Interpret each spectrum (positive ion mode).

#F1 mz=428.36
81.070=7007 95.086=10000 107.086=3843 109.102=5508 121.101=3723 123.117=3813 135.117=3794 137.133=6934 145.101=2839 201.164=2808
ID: Best ion formula, uncertain: C29H47O2+. What was isolated is the M+1 isotope of that ion. (p = 0.72). RT = 6.5 min

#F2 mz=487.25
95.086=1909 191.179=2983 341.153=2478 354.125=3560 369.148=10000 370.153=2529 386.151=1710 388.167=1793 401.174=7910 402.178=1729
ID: By mass alone: 95.086 C7H11+. RT = 6.5 min

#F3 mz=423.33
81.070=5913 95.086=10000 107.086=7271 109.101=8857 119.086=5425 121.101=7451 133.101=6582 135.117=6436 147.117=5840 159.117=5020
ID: By mass alone: 159.117 C12H15+, 147.117 C11H15+, 119.086 C9H11+, 109.101 C8H13+, 107.086 C8H11+, 95.086 C7H11+, 81.070 C6H9+. RT = 6.5 min

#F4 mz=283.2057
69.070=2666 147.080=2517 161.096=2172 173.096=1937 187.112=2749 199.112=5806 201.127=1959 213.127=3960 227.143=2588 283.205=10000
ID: By mass alone: 69.070 C5H9+. RT = 6.5 min

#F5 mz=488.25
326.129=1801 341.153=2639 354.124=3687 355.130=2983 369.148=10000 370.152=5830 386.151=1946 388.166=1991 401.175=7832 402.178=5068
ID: Unassigned. RT = 6.5 min

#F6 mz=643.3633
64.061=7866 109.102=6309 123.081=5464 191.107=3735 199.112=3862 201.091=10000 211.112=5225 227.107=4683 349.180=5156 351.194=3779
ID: By mass alone: 123.081 C8H11O+, 109.102 C8H13+. RT = 6.4 min

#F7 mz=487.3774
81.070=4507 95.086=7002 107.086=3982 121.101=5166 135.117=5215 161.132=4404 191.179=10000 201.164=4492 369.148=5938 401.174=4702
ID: By mass alone: 161.132 C12H17+, 107.086 C8H11+, 95.086 C7H11+, 81.070 C6H9+. RT = 6.5 min

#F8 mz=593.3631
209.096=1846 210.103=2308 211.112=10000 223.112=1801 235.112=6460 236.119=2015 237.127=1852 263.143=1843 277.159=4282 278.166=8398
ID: Not annotated. RT = 6.5 min

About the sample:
Source: Euphorbiaceae
Instrument: Q-Exactive Plus
Preparation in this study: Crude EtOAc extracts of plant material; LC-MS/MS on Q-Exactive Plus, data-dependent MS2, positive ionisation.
Extract: ethyl acetate
Setting: New Caledonia
Material: plant crude extract
Method: Q-Exactive Plus, ddMS2, positive mode
Data set: New Caledonian Euphorbiaceae part2
Repository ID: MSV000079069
